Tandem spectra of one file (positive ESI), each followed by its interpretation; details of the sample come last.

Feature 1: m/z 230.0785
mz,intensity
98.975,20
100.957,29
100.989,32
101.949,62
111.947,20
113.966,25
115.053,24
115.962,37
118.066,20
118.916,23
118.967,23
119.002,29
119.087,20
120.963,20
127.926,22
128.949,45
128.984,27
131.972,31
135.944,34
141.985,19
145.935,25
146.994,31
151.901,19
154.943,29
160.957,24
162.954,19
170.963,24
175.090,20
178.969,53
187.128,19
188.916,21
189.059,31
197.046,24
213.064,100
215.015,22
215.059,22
Tentative composition C11H13NNaO3+. This ion alone may not settle the call. Some main peaks are unassigned, so the spectrum may be mixed. Elutes at 3.5 min.

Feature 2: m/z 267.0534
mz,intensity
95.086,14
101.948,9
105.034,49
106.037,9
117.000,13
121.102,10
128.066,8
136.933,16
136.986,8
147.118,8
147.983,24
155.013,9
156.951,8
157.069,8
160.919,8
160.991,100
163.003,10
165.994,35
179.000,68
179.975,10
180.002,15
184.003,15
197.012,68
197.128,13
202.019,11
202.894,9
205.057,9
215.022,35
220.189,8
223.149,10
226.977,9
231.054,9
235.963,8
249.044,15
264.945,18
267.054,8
Tentative formulas, best first: C9H15O7S+ (74% of fragment height); C12H12ClN2O3+ (74% of fragment height). If right, neutral C9H14O7S, [M+H]+. Under C9H15O7S+: main product ions: 249.044 C9H13O6S+, 215.022 C5H11O7S+, 197.012 C5H9O6S+, 179.000 C5H7O5S+, 160.991 C5H5O4S+, 117.000 C4H5O2S+, 105.034 C7H5O+, 95.086 C7H11+. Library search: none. Elutes at 8.4 min.

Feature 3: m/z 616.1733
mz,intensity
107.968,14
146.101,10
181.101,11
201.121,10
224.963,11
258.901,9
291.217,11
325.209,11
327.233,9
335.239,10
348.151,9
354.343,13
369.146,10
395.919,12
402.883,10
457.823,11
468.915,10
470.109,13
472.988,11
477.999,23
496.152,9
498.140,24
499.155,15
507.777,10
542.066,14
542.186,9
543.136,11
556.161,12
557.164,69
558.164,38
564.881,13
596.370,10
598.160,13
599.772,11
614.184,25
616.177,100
Precursor loses H2O to 598.160, C6H10O4 to 470.109. No formula scored well. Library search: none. Elutes at 9.9 min.

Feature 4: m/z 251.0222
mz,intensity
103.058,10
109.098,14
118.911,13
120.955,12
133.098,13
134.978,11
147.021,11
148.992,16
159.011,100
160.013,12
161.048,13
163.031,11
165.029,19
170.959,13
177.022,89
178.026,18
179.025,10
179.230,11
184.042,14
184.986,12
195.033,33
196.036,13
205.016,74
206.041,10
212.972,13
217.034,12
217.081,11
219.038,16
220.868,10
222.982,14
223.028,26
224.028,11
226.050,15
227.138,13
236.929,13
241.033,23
Precursor loses H2S to 217.034, CH2O2 to 205.016, C2H2O3 to 177.022. Tentative formulas, best first: C10H8N2O4P+ (61% of fragment height). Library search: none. Elutes at 3.2 min.

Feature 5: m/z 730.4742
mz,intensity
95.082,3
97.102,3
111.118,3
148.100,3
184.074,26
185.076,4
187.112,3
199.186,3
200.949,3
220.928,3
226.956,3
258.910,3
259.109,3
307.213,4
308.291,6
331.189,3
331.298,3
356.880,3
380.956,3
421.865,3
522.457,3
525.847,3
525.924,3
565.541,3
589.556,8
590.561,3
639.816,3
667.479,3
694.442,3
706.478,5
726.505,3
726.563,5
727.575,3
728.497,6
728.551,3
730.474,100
Low-mass fragments fit 111.118 C8H15+, 97.102 C7H13+. No formula scored well. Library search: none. Elutes at 12.8 min.

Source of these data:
Source given for the study: mixed oral bacterial isolates
MS platform: maXis
Sample: material: biofilm extract
Title: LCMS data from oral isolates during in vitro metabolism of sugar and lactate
